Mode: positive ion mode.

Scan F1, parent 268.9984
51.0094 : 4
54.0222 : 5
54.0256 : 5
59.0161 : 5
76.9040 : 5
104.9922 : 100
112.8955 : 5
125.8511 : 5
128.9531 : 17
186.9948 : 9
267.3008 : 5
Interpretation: Reads as salt cluster ion (C6H9O6Na4+). (p = 0.97). RT = 7.0 min

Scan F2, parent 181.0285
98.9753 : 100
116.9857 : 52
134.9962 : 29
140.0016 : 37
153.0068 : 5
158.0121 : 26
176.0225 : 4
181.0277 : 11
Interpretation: Reads as calcium adduct ion (CaC6H9N2O2+). (p = 0.89). RT = 7.0 min

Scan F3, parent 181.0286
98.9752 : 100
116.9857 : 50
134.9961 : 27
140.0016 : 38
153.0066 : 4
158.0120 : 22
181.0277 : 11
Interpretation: Reads as calcium adduct ion (CaC6H9N2O2+). (p = 0.89). RT = 6.4 min

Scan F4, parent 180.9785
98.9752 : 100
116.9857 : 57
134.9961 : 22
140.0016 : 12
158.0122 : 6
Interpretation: Likely inorganic or metal-containing ion. (p = 0.80). RT = 6.0 min

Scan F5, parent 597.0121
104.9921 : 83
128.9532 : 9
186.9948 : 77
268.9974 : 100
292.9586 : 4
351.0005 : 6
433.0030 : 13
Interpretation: Reads as salt cluster ion (C14H21O14Na8+). (p = 0.94). RT = 5.9 min

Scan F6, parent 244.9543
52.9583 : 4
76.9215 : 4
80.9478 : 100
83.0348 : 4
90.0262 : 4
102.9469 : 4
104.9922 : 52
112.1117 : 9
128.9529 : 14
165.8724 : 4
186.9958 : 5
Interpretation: Likely inorganic or metal-containing ion. (p = 0.80). RT = 5.9 min

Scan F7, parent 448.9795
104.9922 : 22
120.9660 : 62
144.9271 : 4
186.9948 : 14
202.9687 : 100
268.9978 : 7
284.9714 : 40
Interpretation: Likely inorganic or metal-containing ion. (p = 0.80). RT = 5.9 min

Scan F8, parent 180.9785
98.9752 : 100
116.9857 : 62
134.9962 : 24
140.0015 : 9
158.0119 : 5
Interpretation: Likely inorganic or metal-containing ion. (p = 0.80). RT = 7.4 min

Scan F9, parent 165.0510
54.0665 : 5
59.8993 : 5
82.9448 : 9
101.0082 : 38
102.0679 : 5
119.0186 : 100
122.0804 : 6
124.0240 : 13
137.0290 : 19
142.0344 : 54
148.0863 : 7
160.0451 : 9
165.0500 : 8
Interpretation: Reads as magnesium adduct ion (MgC6H9N2O2+). (p = 0.76). RT = 6.0 min

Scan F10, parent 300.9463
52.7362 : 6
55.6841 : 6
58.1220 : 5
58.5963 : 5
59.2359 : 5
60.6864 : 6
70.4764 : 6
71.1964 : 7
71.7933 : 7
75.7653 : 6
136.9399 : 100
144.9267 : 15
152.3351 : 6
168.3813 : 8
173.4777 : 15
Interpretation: Reads as salt cluster ion (C6H9O6Na2K2+). A better scan would help confirm this. (p = 0.95). RT = 6.0 min

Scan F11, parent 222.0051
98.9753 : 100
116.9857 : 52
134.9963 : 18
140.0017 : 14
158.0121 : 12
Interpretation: Reads as calcium adduct ion (CaC6H9NO4Na+). (p = 0.94). RT = 6.4 min

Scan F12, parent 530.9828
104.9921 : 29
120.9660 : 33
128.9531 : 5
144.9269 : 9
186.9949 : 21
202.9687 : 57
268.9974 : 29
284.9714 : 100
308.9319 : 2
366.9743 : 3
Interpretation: Likely inorganic or metal-containing ion. (p = 0.80). RT = 5.9 min

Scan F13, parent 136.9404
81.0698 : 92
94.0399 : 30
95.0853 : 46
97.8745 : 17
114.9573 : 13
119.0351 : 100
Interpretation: Formula: undetermined. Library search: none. RT = 6.4 min

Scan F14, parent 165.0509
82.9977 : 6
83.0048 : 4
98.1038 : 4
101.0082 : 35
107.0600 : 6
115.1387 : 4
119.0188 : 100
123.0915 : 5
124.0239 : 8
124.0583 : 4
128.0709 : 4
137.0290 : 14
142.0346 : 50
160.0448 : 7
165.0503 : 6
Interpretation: Reads as magnesium adduct ion (MgC6H9N2O2+). (p = 0.76). RT = 7.3 min

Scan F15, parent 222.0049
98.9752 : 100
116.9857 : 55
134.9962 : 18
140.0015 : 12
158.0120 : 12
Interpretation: Reads as calcium adduct ion (CaC6H9NO4Na+). (p = 0.94). RT = 7.2 min

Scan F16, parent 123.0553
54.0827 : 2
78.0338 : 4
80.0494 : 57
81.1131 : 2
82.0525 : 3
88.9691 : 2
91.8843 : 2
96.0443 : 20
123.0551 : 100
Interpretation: [M+H]+ of C6H6N2O, probably Nicotinamide, NC(=O)c1cccnc1. Class: Pyridines and derivatives. (p = 0.88). RT = 7.3 min.
Annotated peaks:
- 123.0551 C6H7N2O+ (precursor)
- 96.0443 C5H6NO+
- 80.0494 C5H6N+
- 78.0338 C5H4N+
Candidates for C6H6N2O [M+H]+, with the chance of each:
- Nicotinamide, NC(=O)c1cccnc1 0.88
- none of these 0.12

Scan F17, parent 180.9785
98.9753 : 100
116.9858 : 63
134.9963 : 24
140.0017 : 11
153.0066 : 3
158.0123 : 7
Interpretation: Likely inorganic or metal-containing ion. (p = 0.80). RT = 6.6 min

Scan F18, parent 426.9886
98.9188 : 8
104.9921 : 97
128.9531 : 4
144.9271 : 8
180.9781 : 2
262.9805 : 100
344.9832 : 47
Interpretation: Likely inorganic or metal-containing ion. (p = 0.80). RT = 5.9 min

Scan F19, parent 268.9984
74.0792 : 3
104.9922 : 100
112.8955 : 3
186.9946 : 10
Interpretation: Reads as salt cluster ion (C6H9O6Na4+). (p = 0.97). RT = 6.0 min

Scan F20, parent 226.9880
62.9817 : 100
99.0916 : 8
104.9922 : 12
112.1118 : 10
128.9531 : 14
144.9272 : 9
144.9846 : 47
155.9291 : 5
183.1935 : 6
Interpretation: Reads as salt cluster ion (C4H7O5Na4+). (p = 0.97). RT = 5.8 min

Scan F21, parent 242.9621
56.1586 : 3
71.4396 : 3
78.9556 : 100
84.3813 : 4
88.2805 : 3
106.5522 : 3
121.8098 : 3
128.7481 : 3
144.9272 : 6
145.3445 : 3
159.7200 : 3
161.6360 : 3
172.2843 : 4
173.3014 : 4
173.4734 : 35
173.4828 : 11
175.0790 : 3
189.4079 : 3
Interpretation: Likely inorganic or metal-containing ion. A better scan would help confirm this. (p = 0.76). RT = 5.9 min

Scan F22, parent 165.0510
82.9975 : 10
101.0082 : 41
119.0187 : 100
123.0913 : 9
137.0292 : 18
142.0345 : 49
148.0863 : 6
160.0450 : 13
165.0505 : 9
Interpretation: Reads as magnesium adduct ion (MgC6H9N2O2+). (p = 0.76). RT = 6.7 min

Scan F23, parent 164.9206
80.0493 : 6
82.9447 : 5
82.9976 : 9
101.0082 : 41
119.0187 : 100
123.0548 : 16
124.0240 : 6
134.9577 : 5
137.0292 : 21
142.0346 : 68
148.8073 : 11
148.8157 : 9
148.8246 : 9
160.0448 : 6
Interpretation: Formula: undetermined. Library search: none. RT = 7.4 min

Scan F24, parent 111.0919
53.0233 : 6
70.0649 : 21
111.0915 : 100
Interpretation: Composition C6H11N2+; not identified further. A better scan would help confirm this. (p = 0.98). RT = 7.4 min.
Annotated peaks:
- 111.0915 C6H11N2+ (precursor)
- 70.0649 C4H8N+

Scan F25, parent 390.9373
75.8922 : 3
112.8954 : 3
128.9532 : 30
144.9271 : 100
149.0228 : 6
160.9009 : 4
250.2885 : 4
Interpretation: Likely inorganic or metal-containing ion. (p = 0.80). RT = 5.9 min

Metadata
Mass spectrometer: Thermo Fusion
Method: positive ion mode
Material: metabolite standards
Run type: standard
Project: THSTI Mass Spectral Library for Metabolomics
